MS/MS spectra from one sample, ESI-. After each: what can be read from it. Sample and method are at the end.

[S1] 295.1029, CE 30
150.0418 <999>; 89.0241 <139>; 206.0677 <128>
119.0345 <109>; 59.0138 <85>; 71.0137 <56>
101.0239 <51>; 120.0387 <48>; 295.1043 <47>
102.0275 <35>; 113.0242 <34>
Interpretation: The ion is C11H19O9-. A better scan would help confirm this. Some main peaks are unassigned, so the spectrum may be mixed. Eluted at 82 s.

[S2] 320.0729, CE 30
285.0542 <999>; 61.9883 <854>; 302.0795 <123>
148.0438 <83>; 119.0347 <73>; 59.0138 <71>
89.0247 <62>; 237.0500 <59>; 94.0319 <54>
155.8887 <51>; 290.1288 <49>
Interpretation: Fragments with one fitting formula: 119.0347 C4H7O4-, 89.0247 C3H5O3-, 59.0138 C2H3O2-. Eluted at 84 s.

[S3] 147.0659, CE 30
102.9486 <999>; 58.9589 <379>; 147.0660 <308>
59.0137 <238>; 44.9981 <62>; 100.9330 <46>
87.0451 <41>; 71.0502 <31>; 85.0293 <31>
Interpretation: Likely formula C6H12O4 ([M-H]-, ion C6H11O4-). Some main peaks are unassigned, so the spectrum may be mixed. The spectrum may be mixed. Eluted at 86 s.

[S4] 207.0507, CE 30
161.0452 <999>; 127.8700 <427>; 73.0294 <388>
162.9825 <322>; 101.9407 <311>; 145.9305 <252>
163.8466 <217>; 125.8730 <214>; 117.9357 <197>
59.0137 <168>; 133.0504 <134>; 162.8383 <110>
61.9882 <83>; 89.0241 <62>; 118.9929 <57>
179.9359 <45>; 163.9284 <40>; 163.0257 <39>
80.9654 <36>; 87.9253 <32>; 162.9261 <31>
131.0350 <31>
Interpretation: The ion is C7H11O7-. Some main peaks are unassigned, so the spectrum may be mixed. Eluted at 87 s.

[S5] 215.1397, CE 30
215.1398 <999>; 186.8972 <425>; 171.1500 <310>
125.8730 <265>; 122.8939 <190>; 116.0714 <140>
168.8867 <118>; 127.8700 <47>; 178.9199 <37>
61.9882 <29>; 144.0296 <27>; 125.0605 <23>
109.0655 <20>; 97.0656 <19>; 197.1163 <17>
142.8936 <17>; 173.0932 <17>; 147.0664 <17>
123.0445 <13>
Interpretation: The ion is C10H19N2O3-. The spectrum may be mixed. Eluted at 88 s.

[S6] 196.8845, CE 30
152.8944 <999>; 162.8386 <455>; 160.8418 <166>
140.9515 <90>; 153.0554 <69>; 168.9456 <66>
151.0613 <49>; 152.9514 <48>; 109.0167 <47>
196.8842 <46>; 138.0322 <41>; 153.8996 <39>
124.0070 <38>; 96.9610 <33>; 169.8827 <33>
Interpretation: Reads as inorganic or metal-containing ion. Confidence 0.80. The spectrum may be mixed. Eluted at 88 s.

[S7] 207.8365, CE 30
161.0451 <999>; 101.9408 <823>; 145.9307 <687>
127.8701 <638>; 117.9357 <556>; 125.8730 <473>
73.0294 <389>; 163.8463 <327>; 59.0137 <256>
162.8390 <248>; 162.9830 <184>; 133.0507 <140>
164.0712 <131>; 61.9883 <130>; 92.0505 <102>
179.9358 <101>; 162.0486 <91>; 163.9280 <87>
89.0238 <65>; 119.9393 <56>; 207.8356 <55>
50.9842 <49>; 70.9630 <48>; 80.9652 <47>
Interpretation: Reads as inorganic or metal-containing ion. Confidence 0.80. The spectrum may be mixed. Eluted at 88 s.

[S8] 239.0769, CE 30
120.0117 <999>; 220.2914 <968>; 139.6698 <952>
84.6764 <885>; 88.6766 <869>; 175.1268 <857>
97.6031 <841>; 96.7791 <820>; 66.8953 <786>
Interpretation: Ion formula probably C8H15O8-. Some main peaks are unassigned, so the spectrum may be mixed. Eluted at 88 s.

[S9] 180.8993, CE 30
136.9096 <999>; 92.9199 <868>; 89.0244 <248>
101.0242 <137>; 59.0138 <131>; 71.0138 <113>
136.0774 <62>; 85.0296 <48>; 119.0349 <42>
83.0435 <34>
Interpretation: Reads as inorganic or metal-containing ion. Confidence 0.80. Eluted at 89 s.

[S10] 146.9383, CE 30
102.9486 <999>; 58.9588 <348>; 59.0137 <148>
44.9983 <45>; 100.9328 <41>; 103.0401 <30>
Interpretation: Probably not a sample metabolite as such: iron adduct ion, FeC2H3O4-. Confidence 0.97. Eluted at 90 s.

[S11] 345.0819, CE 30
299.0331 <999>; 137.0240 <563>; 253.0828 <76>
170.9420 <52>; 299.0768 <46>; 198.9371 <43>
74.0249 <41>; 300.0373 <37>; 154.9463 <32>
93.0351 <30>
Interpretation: Ion formula probably C14H17O10-. This ion alone may not settle the call. Some main peaks are unassigned, so the spectrum may be mixed. The spectrum may be mixed. Eluted at 91 s.

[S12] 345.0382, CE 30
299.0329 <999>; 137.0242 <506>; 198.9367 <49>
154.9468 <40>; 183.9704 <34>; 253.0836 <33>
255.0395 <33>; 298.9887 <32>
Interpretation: Precursor loses CH2O2 to 299.0329. Candidate ion formulas, none certain: C12H13N2O8S- (59% of fragment height). The spectrum may be mixed. Eluted at 91 s.

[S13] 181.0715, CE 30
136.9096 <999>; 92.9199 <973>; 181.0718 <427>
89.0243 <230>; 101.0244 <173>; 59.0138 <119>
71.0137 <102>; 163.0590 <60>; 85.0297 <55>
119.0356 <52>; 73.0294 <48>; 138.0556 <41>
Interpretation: The ion is C6H13O6-. A better scan would help confirm this. Some main peaks are unassigned, so the spectrum may be mixed. The spectrum may be mixed. Eluted at 92 s.

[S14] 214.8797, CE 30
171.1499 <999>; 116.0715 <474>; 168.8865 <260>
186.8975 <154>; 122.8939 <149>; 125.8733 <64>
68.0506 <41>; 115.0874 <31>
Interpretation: Reads as inorganic or metal-containing ion. Confidence 0.80. The spectrum may be mixed. Eluted at 92 s.

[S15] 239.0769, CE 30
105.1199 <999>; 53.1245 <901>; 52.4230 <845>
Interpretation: Ion formula probably C8H15O8-. A better scan would help confirm this. Some main peaks are unassigned, so the spectrum may be mixed. Eluted at 92 s.

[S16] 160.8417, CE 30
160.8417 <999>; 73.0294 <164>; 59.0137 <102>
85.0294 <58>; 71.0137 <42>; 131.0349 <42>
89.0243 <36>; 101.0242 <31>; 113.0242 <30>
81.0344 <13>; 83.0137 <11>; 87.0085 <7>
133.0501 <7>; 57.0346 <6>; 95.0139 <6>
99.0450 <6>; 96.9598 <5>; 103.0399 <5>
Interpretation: Unassigned. Eluted at 93 s.

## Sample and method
Species: Mus musculus
Instrument: Thermo Orbitrap Exploris 120
Sample metadata: extract: 80% methanol-water; time: 8 weeks; dose: 24 mg/kg; treatment: sodium fluoride (gavage); material: ileal contents; strain: C57BL/6J
Data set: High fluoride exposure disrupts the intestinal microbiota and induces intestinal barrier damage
